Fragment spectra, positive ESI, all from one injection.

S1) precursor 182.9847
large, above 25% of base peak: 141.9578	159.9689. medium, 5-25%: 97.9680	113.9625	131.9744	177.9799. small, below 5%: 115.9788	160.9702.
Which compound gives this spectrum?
Likely inorganic or metal-containing ion. Eluted at 896 s.

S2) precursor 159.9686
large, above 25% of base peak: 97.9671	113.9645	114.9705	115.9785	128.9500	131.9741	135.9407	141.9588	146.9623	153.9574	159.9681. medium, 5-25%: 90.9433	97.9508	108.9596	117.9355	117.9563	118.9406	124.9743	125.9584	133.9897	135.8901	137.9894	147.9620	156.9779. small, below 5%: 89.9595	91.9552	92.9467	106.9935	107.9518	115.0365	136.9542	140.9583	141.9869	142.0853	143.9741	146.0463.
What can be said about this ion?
Likely inorganic or metal-containing ion. Eluted at 896 s.

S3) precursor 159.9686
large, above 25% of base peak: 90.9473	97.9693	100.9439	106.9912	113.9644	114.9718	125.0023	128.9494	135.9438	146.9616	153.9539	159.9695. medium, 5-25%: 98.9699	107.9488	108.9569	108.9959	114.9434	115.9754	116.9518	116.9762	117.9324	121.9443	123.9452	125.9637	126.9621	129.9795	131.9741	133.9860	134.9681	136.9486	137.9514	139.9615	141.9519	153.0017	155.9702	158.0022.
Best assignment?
Likely inorganic or metal-containing ion. Eluted at 897 s.

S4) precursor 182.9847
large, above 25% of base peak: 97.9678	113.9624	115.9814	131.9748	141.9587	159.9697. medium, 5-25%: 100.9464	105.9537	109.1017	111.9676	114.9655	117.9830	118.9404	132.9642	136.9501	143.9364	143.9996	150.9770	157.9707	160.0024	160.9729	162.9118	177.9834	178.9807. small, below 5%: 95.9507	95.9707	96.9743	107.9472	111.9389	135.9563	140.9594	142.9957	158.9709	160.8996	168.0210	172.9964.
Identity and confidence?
Likely inorganic or metal-containing ion. Eluted at 897 s.

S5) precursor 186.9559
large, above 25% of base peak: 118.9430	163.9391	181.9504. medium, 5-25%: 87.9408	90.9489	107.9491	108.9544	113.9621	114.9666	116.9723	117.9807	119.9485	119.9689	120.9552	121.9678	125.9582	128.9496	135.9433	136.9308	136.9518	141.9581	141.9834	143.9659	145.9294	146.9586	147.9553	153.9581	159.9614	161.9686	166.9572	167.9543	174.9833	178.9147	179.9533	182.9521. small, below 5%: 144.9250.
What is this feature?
Likely inorganic or metal-containing ion. A better scan would help confirm this. Eluted at 899 s.

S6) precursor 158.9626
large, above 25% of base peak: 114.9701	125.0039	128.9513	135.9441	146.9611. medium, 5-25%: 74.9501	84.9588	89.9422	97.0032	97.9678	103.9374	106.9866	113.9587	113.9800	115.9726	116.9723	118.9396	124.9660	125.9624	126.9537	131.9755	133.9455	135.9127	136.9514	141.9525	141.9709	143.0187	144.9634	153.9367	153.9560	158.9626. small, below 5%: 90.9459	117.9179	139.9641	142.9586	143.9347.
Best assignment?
Likely inorganic or metal-containing ion. Eluted at 899 s.

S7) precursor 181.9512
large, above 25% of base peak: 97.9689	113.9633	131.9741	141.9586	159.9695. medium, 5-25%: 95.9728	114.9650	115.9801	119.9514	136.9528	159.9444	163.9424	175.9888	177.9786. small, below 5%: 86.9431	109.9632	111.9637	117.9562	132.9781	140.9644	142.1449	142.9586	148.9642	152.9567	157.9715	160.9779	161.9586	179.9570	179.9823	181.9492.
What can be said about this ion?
Likely inorganic or metal-containing ion. Eluted at 901 s.

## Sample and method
Organism: Citrus sinensis
Acquired on: maXis 4G
Preparation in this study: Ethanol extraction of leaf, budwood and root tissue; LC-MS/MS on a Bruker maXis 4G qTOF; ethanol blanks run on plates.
Material: Leaf
Extract: ethanol
Strain: Hamlin scion
Study: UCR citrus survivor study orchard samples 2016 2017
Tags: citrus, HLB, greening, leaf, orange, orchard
